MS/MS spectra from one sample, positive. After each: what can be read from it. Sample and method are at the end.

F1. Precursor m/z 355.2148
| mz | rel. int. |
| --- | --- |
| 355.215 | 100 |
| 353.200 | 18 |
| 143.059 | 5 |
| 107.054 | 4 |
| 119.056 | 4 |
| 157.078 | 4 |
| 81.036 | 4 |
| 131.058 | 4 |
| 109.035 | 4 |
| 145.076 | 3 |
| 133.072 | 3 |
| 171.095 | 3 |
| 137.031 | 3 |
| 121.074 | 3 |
No formula scored well. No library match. Observed at 6.2 min.

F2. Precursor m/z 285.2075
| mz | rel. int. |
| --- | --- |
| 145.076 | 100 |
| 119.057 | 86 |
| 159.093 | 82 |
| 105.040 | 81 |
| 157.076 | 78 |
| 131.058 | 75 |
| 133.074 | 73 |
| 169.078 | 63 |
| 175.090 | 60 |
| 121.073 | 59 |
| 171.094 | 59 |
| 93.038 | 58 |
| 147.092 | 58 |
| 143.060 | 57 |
No formula scored well. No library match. Observed at 6.2 min.

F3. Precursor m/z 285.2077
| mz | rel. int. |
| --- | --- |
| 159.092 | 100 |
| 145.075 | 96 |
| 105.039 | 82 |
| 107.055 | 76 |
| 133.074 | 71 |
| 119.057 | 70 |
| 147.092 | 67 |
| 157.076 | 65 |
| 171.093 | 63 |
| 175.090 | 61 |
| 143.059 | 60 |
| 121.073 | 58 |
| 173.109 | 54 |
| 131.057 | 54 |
No formula scored well. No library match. Observed at 6.2 min.

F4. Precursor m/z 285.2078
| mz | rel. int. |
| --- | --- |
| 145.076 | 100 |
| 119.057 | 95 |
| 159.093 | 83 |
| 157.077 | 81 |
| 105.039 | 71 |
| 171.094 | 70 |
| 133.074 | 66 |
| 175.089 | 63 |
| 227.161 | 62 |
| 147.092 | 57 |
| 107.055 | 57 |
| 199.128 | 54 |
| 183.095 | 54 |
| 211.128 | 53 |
No formula scored well. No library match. Observed at 6.2 min.

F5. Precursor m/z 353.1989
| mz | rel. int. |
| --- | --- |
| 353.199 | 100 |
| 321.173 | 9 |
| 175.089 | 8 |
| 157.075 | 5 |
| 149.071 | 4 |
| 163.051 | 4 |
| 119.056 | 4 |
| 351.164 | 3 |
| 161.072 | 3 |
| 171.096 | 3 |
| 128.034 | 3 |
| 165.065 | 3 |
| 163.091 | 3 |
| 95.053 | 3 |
Neutral losses: CH4O to 321.173. Low-mass fragments fit 165.065 C8H9N2O2+, 128.034 C5H6NO3+. No formula scored well. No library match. Observed at 6.2 min.

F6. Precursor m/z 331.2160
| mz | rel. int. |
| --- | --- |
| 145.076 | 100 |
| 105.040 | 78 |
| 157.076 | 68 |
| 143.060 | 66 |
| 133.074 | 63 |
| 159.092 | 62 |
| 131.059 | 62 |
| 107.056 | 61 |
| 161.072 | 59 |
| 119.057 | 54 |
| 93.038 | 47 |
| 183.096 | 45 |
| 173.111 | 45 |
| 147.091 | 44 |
No formula scored well. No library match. Observed at 6.2 min.

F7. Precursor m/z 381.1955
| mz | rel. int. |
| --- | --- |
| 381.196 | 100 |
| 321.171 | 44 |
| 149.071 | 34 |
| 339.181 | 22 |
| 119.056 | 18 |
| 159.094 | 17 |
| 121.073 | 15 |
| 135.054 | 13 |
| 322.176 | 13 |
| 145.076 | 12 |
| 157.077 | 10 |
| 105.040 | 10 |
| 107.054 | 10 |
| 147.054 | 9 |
Low-mass fragments fit 149.071 C8H9N2O+. No formula scored well. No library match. Observed at 6.3 min.

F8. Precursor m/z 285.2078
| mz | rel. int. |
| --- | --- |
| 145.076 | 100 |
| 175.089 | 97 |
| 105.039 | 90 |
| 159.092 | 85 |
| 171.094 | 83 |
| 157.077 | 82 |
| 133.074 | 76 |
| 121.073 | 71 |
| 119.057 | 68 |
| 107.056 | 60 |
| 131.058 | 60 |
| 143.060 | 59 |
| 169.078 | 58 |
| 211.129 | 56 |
No formula scored well. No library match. Observed at 6.2 min.

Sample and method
Species: Lobophytum sp.
Instrument: maXis
Sample metadata: material: soft coral extract
Title: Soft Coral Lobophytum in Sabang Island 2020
Keywords: Soft Coral, Diterpene, Cembranoids
